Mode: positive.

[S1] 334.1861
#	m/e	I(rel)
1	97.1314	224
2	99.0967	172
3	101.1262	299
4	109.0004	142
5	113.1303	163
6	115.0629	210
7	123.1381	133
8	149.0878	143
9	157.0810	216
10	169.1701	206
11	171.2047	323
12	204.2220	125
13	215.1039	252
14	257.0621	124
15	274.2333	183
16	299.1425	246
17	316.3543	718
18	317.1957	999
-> The ion is C15H28NO7+. This scan alone may not settle the call. Elutes at 10.3 min.

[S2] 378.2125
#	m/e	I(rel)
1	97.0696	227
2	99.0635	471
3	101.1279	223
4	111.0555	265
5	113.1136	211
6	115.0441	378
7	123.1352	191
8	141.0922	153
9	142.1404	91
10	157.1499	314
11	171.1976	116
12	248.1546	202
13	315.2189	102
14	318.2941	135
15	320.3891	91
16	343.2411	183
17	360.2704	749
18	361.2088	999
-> Small ions: 111.0555 C5H7N2O+. No confident formula. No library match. Elutes at 10.8 min.

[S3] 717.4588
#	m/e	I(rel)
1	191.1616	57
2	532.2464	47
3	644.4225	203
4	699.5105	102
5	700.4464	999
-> Best ion formula, uncertain: C42H61N4O6+. This scan alone may not settle the call. Some main peaks are unassigned, so the spectrum may be mixed. Elutes at 10.8 min.

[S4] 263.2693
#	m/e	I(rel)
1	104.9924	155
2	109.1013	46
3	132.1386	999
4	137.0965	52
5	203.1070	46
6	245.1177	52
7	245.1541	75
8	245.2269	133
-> Best ion formula, uncertain: C14H35N2O2+. Estimated probability 0.74. Elutes at 10.5 min.
Peak assignments: 109.1013 = C8H13+ | 132.1386 = C7H18NO+

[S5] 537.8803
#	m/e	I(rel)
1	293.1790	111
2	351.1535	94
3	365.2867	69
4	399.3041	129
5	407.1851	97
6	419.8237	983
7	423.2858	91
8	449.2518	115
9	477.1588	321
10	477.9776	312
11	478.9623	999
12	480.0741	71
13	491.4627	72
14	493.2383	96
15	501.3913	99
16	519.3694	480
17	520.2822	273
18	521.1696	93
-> Likely inorganic or metal-containing ion. This scan alone may not settle the call. Estimated probability 0.78. Elutes at 9.9 min.

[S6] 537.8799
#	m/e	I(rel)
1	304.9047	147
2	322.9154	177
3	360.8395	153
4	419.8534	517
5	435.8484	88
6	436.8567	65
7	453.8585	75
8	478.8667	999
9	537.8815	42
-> Likely inorganic or metal-containing ion. Estimated probability 0.80. Elutes at 10.4 min.

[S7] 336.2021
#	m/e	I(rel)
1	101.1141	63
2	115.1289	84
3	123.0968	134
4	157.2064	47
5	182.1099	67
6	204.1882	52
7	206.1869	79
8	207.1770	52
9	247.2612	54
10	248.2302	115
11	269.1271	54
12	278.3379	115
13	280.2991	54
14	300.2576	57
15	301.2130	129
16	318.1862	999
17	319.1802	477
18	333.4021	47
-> Best ion formula, uncertain: C15H30NO7+. Another ion of the same compound would help confirm this. Elutes at 9.7 min.

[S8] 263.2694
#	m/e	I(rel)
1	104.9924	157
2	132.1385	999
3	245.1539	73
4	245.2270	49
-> Best ion formula, uncertain: C14H35N2O2+. Estimated probability 0.74. Elutes at 10.9 min.
Peak assignments: 132.1385 = C7H18NO+

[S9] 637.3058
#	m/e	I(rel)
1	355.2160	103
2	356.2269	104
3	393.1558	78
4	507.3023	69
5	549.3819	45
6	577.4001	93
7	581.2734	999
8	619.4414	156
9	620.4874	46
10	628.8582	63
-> Best ion formula, uncertain: C33H51O8P2+. This scan alone may not settle the call. Elutes at 9.8 min.

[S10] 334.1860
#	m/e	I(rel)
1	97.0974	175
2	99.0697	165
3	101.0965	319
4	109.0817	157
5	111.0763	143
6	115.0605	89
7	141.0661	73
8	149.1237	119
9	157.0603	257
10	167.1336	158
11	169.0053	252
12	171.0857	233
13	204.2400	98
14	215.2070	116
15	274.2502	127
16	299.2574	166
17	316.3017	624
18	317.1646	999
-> Small ions: 157.0603 C6H9N2O3+, 141.0661 C6H9N2O2+, 101.0965 C6H13O+. No confident formula. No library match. Elutes at 11.2 min.

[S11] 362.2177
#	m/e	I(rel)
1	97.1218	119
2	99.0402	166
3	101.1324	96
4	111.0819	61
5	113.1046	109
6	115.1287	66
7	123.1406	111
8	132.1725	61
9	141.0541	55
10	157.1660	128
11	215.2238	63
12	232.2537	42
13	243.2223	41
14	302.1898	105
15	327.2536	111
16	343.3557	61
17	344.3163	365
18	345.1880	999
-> The ion is C17H32NO7+. This scan alone may not settle the call. Elutes at 9.8 min.

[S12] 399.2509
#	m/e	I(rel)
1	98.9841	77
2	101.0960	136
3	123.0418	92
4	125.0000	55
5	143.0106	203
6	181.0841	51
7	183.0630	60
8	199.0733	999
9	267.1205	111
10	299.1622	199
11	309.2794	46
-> Likely Tri(butoxyethyl)phosphate, CCCCOCCOP(=O)(OCCOCCCC)OCCOCCCC (C18H39O7P, [M+H]+). Likely class: Organic phosphoric acids and derivatives. Estimated probability 0.89. Elutes at 9.6 min.
Peak assignments: 98.9841 = H4O4P+ | 101.0960 = C6H13O+ (*CCOCCCC) | 125.0000 = C2H6O4P+ | 143.0106 = C2H8O5P+ | 199.0733 = C6H16O5P+ | 299.1622 = C12H28O6P+ (*OP(=O)(OCCOCCCC)OCCOCCCC)
Candidates for C18H39O7P [M+H]+, with the chance of each: 0.89 Tri(butoxyethyl)phosphate, CCCCOCCOP(=O)(OCCOCCCC)OCCOCCCC | 0.11 not listed

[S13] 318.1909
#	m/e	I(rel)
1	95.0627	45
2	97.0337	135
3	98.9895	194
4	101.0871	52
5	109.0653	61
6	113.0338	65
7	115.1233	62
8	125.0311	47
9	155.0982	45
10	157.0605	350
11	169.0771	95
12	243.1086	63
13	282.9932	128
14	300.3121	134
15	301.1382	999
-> The ion is C15H28NO6+. This scan alone may not settle the call. Some main peaks are unassigned, so the spectrum may be mixed. Elutes at 9.7 min.

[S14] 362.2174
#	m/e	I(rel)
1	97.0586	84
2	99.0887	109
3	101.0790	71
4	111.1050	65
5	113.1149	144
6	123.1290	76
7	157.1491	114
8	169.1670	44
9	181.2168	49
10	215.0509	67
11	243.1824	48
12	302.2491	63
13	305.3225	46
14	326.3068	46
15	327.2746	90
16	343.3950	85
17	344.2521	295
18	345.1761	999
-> The ion is C17H32NO7+. This scan alone may not settle the call. Elutes at 10.3 min.

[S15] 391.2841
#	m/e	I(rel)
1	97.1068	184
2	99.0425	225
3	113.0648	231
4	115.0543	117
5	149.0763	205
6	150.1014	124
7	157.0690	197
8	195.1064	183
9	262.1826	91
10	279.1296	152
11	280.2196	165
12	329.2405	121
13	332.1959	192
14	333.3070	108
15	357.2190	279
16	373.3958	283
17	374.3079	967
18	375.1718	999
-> Best ion formula, uncertain: C24H39O4+. Elutes at 9.5 min.

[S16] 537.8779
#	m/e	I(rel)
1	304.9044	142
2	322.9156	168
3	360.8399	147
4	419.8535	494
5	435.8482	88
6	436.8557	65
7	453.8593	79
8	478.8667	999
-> Likely inorganic or metal-containing ion. Estimated probability 0.80. Elutes at 10.8 min.

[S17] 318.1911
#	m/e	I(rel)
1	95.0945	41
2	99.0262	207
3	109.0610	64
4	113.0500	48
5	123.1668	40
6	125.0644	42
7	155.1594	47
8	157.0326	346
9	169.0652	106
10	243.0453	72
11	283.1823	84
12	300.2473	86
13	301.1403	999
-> The ion is C15H28NO6+. This scan alone may not settle the call. Some main peaks are unassigned, so the spectrum may be mixed. Elutes at 10.2 min.

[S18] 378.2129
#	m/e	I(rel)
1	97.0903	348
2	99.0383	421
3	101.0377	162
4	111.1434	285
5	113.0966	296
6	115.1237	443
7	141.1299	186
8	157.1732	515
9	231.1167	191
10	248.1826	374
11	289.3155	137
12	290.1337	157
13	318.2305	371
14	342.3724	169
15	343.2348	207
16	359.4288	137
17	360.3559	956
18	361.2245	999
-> Small ions: 115.1237 C6H15N2+, 113.0966 C7H13O+. No confident formula. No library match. Elutes at 10.3 min.

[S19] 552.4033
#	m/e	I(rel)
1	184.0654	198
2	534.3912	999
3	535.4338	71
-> Best ion formula, uncertain: C28H59NO7P+. Likely class: Glycerophospholipids. This scan alone may not settle the call. Estimated probability 0.82. Elutes at 11.2 min.
Peak assignments: 534.3912 = C28H57NO6P+

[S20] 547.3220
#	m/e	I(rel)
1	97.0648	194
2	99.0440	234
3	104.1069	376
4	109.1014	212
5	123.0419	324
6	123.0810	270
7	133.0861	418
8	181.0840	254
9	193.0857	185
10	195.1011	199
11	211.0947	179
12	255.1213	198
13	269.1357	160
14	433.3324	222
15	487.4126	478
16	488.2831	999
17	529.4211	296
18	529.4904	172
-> Small ions: 133.0861 C6H13O3+, 123.0810 C8H11O+, 109.1014 C8H13+, 104.1069 C5H14NO+, 99.0440 C5H7O2+, 97.0648 C6H9O+. Commonly read as 133.0861 (polyethylene glycol unit), 104.1069 (choline), though other structures fit. No confident formula. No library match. Elutes at 9.5 min.

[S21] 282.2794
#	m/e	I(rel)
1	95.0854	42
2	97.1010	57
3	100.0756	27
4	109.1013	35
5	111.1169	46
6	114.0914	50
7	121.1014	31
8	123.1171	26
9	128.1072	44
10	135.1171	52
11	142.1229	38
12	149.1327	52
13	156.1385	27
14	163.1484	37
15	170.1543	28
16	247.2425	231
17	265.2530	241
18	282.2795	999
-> A weak lead: FA 18:1 amide, C18H35NO, [M+H]+. Estimated probability 0.61. Elutes at 9.6 min.
Peak assignments: 95.0854 = C7H11+ | 97.1010 = C7H13+ | 100.0756 = C5H10NO+ | 109.1013 = C8H13+ | 111.1169 = C8H15+ | 114.0914 = C6H12NO+ | 121.1014 = C9H13+ | 123.1171 = C9H15+ | 128.1072 = C7H14NO+ | 135.1171 = C10H15+ | 142.1229 = C8H16NO+ | 149.1327 = C11H17+ | 156.1385 = C9H18NO+ | 170.1543 = C10H20NO+ | 247.2425 = C18H31+ | 265.2530 = C18H33O+ | 282.2795 = precursor

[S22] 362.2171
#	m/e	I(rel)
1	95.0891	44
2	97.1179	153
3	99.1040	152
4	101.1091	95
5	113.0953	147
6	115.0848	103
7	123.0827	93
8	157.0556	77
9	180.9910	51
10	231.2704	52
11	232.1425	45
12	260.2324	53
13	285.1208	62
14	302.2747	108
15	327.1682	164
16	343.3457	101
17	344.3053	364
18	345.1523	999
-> The ion is C17H32NO7+. This scan alone may not settle the call. Elutes at 10.8 min.

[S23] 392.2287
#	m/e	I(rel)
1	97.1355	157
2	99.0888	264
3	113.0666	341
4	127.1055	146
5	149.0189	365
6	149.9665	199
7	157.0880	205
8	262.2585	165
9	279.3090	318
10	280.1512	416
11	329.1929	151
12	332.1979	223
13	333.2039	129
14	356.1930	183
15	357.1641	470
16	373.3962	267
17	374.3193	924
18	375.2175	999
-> Best ion formula, uncertain: C18H34NO8+. This scan alone may not settle the call. Elutes at 10.6 min.

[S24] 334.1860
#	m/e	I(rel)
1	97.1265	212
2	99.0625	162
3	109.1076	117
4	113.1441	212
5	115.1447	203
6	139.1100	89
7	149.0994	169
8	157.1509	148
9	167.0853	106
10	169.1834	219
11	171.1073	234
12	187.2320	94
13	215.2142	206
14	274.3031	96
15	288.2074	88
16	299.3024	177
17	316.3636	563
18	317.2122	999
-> The ion is C15H28NO7+. This scan alone may not settle the call. Elutes at 9.8 min.

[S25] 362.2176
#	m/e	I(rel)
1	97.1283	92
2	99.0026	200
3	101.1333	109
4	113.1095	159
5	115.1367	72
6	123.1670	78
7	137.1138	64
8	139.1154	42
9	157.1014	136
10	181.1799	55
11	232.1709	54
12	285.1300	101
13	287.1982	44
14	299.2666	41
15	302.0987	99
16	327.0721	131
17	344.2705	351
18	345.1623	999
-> The ion is C17H32NO7+. This scan alone may not settle the call. Elutes at 11.3 min.

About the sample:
Organism or sample type: Homo sapiens
Acquired on: LTQ Velos ETD
Material: blood plasma
Method: LC-MS/MS lipidomics positive mode
Clinical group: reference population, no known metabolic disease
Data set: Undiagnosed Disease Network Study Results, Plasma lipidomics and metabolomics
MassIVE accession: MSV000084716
